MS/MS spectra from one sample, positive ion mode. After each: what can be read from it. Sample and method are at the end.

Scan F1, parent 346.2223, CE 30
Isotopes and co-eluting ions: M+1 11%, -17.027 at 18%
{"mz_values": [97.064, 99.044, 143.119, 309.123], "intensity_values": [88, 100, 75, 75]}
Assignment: Tentative composition C17H32NO6+. Retention 172 s.
Assigned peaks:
- m/z 97.064 C6H9O+
- m/z 99.044 C5H7O2+

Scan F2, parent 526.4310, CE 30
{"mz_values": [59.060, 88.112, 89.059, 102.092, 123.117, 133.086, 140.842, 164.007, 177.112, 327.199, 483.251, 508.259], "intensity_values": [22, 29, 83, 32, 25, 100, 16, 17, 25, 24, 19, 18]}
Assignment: The ion is C27H60NO8+. A better scan would help confirm this. The spectrum may be mixed. Retention 172 s.
Assigned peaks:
- m/z 123.117 C9H15+

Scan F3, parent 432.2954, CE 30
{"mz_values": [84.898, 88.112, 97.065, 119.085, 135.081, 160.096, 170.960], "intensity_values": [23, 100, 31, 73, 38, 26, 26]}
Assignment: Tentative composition C22H42NO7+. A better scan would help confirm this. The spectrum may be mixed. Retention 172 s.
Assigned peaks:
- m/z 88.112 C5H14N+
- m/z 97.065 C6H9O+
- m/z 119.085 C9H11+
- m/z 135.081 C9H11O+
- m/z 160.096 C7H14NO3+

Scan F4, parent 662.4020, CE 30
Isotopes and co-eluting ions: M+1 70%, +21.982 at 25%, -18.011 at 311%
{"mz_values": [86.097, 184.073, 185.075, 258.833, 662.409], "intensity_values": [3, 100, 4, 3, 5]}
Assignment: Ion C33H61NO10P+, likely [M+H]+ of C33H60NO10P; structure open. Class: Glycerophospholipids. Retention 172 s.
Assigned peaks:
- m/z 184.073 C5H15NO4P+
- m/z 662.409 C33H61NO10P+ precursor

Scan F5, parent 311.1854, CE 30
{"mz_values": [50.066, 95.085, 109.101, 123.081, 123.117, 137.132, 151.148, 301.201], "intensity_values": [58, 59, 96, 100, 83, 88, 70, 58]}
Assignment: Tentative composition C17H27O5+. A better scan would help confirm this. The spectrum may be mixed. Retention 173 s.
Assigned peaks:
- m/z 95.085 C7H11+
- m/z 109.101 C8H13+
- m/z 123.081 C8H11O+
- m/z 123.117 C9H15+
- m/z 137.132 C10H17+
- m/z 151.148 C11H19+

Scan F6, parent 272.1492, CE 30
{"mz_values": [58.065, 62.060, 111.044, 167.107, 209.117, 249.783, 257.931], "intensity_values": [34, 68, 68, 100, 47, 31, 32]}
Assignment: Tentative composition C13H22NO5+. A better scan would help confirm this. The spectrum may be mixed. Retention 173 s.
Assigned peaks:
- m/z 111.044 C6H7O2+
- m/z 167.107 C10H15O2+
- m/z 209.117 C12H17O3+

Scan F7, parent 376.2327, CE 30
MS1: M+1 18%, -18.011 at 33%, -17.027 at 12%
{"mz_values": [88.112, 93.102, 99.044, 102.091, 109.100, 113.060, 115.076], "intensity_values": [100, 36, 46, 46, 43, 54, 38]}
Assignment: Tentative composition C18H34NO7+. Retention 173 s.
Assigned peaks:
- m/z 88.112 C5H14N+
- m/z 99.044 C5H7O2+
- m/z 102.091 C5H12NO+
- m/z 109.100 C8H13+
- m/z 113.060 C6H9O2+
- m/z 115.076 C6H11O2+

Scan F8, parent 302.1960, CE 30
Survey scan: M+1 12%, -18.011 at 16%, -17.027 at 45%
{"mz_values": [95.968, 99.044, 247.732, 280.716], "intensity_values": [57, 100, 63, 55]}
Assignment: Tentative composition C15H28NO5+. Much of the strong signal is not assigned to this ion. Retention 173 s.

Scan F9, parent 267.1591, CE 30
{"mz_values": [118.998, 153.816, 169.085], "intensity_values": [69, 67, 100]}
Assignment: Tentative composition C15H23O4+. The spectrum may be mixed. Retention 173 s.

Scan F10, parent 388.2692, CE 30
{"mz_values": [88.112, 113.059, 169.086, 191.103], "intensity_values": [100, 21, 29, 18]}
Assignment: Tentative composition C20H38NO6+. The spectrum may be mixed. Retention 173 s.
Assigned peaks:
- m/z 88.112 C5H14N+
- m/z 113.059 C6H9O2+
- m/z 169.086 C9H13O3+

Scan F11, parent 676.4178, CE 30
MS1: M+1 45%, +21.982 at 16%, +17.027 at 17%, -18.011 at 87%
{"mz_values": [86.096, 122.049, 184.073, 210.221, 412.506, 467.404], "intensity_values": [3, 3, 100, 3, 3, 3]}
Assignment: A weak lead: PC 26:3;O2, C34H62NO10P, [M+H]+. Retention 174 s.
Assigned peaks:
- m/z 184.073 C5H15NO4P+

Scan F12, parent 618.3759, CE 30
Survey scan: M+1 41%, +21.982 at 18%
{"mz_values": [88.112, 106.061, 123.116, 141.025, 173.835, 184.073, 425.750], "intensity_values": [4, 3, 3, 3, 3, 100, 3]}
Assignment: Tentative composition C31H57NO9P+. Another ion of the same compound would help confirm this. Retention 174 s.
Assigned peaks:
- m/z 88.112 C5H14N+
- m/z 184.073 C5H15NO4P+

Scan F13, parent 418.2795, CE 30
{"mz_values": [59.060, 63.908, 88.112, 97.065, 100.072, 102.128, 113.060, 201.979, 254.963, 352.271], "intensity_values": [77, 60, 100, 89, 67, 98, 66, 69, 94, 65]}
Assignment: Tentative composition C21H40NO7+. A better scan would help confirm this. The spectrum may be mixed. Retention 174 s.

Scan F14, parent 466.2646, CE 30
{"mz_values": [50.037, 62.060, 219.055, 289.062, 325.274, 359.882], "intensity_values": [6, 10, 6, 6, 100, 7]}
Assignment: Fragments with one fitting formula: 62.060 C2H8NO+. Candidate ion formulas, none certain: C21H40NO10+, score 0.51. The spectrum may be mixed. Retention 174 s.

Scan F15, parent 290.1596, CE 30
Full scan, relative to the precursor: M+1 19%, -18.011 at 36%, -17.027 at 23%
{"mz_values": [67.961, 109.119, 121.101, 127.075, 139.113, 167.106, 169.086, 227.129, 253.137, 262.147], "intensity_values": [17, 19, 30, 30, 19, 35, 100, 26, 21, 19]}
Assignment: Ion C13H24NO6+, likely [M+NH4]+ of C13H20O6; structure open. A better scan would help confirm this. Retention 175 s.
Assigned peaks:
- m/z 121.101 C9H13+
- m/z 127.075 C7H11O2+
- m/z 167.106 C10H15O2+
- m/z 169.086 C9H13O3+
Possible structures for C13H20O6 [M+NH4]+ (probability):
- 6,8-dioxotridecanedioic acid, O=C(O)CCCCC(=O)CC(=O)CCCCC(=O)O, p=0.04
- CCC1CC(=O)OC(C)CC(=O)OC(C)CC(=O)O1, p=0.03
- CC(C)(CC(=O)CC(=O)CC(C)(C)C(=O)O)C(=O)O (in silico), p=0.03
- other, p=0.90

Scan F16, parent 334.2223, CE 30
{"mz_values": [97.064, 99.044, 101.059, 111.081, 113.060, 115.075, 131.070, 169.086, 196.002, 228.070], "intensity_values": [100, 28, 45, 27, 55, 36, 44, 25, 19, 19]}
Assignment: Ion C16H32NO6+, likely [M+NH4]+ of C16H28O6; structure open. The spectrum may be mixed. Retention 175 s.
Assigned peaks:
- m/z 97.064 C6H9O+
- m/z 99.044 C5H7O2+
- m/z 101.059 C5H9O2+
- m/z 111.081 C7H11O+
- m/z 113.060 C6H9O2+
- m/z 115.075 C6H11O2+
- m/z 131.070 C6H11O3+
- m/z 169.086 C9H13O3+

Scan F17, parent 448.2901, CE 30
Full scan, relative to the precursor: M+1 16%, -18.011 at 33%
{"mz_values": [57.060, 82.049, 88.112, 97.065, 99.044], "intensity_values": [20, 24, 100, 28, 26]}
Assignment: Candidate ion formulas, none certain: C22H42NO8+, score 0.83. Under C22H42NO8+: fragments: 99.044 C5H7O2+, 97.065 C6H9O+. Retention 175 s.

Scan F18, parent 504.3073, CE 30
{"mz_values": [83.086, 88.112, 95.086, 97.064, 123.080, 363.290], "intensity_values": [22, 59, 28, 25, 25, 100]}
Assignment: Tentative composition C25H47NO7P+. The spectrum may be mixed. Retention 175 s.
Assigned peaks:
- m/z 83.086 C6H11+
- m/z 88.112 C5H14N+
- m/z 95.086 C7H11+
- m/z 97.064 C6H9O+
- m/z 123.080 C8H11O+

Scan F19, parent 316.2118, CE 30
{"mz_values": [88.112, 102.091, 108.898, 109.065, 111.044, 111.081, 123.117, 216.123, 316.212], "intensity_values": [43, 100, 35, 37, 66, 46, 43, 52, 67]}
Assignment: Tentative composition C16H30NO5+. The spectrum may be mixed. Retention 175 s.
Assigned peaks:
- m/z 88.112 C5H14N+
- m/z 102.091 C5H12NO+
- m/z 109.065 C7H9O+
- m/z 111.044 C6H7O2+
- m/z 123.117 C9H15+
- m/z 216.123 C10H18NO4+
- m/z 316.212 C16H30NO5+ precursor
Possible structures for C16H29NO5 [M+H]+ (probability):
- COC(=O)CCC(=O)OCCN1C(C)(C)CC(O)CC1(C)C, p=0.16
- other, p=0.84

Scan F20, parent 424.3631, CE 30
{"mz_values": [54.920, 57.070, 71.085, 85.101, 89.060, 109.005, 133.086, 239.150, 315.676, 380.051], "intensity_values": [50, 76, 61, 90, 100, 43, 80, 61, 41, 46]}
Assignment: [M+NH4]+ of C22H46O6; a weak lead is Laureth-5, CCCCCCCCCCCCOCCOCCOCCOCCOCCO or something close to it. Class: Organooxygen compounds. The spectrum may be mixed. Retention 175 s.
Assigned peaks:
- m/z 57.070 C4H9+
- m/z 71.085 C5H11+
- m/z 85.101 C6H13+
Possible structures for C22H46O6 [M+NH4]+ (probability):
- Laureth-5, CCCCCCCCCCCCOCCOCCOCCOCCOCCO, p=0.69
- other, p=0.31

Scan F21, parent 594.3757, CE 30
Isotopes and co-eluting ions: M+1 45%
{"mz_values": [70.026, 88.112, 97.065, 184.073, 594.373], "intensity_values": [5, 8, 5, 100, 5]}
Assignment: A weak lead: PC 21:1;O, C29H56NO9P, [M+H]+. Retention 175 s.
Assigned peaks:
- m/z 88.112 C5H14N+
- m/z 97.065 C6H9O+
- m/z 184.073 C5H15NO4P+
- m/z 594.373 C29H57NO9P+ precursor

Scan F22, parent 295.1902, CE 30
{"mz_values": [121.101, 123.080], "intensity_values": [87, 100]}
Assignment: Tentative composition C17H27O4+. A better scan would help confirm this. The spectrum may be mixed. Retention 175 s.
Assigned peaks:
- m/z 121.101 C9H13+
- m/z 123.080 C8H11O+

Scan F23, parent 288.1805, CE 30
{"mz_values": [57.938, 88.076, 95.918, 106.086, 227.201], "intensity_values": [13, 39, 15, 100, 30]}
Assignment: The ion is C14H26NO5+. A better scan would help confirm this. The spectrum may be mixed. Retention 175 s.
Assigned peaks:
- m/z 88.076 C4H10NO+
- m/z 106.086 C4H12NO2+

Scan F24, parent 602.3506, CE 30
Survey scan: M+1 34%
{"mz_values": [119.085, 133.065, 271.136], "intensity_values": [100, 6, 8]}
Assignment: Candidate ion formulas, none certain: C34H52NO6S+, score 0.80. Under C34H52NO6S+: assigned ions: 271.136 C14H23O3S+, 133.065 C9H9O+, 119.085 C9H11+. Retention 176 s.

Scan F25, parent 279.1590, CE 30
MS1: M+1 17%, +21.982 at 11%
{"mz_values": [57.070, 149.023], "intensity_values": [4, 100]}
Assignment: Ion C16H23O4+, likely [M+H]+ of C16H22O4; structure open. Class: Benzene and substituted derivatives. Retention 176 s.
Assigned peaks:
- m/z 149.023 C8H5O3+
Possible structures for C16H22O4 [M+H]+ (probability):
- Dibutyl phthalate, CCCCOC(=O)c1ccccc1C(=O)OCCCC, p=0.30
- Diisobutyl phthalate, CC(C)COC(=O)c1ccccc1C(=O)OCC(C)C, p=0.09
- other, p=0.61

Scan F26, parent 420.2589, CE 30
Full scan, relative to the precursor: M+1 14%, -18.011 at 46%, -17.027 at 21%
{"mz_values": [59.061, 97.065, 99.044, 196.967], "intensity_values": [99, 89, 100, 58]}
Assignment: Tentative composition C20H38NO8+. A better scan would help confirm this. Retention 176 s.
Assigned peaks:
- m/z 97.065 C6H9O+
- m/z 99.044 C5H7O2+

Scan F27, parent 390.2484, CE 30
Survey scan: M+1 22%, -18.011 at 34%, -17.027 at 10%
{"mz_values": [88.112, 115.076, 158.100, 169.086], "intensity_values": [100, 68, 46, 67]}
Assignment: Tentative composition C19H36NO7+. Retention 176 s.
Assigned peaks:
- m/z 88.112 C5H14N+
- m/z 115.076 C6H11O2+
- m/z 169.086 C9H13O3+

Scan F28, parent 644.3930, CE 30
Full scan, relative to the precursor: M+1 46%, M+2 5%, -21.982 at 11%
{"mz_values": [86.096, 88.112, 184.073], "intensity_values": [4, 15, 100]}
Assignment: Fragments with one fitting formula: 88.112 C5H14N+. Candidate ion formulas, none certain: C33H59NO9P+, score 0.27. Retention 176 s.

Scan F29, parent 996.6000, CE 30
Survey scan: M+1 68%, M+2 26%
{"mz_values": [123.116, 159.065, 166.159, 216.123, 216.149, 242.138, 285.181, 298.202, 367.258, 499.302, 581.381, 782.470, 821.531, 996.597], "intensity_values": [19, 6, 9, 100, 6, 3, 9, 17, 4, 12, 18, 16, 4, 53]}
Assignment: Fragments with one fitting formula: 159.065 C7H11O4+, 123.116 C9H15+. Retention 176 s.

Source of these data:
Organism or sample type: Caenorhabditis elegans
Instrument: Thermo Orbitrap ID-X Tribrid
Study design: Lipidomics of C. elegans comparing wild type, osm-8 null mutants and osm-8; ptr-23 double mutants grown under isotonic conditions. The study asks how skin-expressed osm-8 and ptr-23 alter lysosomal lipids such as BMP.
Time: day 1 adult
Material: whole worms (day 1 adults)
Method: positive mode lipidomics, C18
Medium: NGM plates with OP50, 51 mM NaCl
Genotype: osm-8(dr170) mutant
Dataset: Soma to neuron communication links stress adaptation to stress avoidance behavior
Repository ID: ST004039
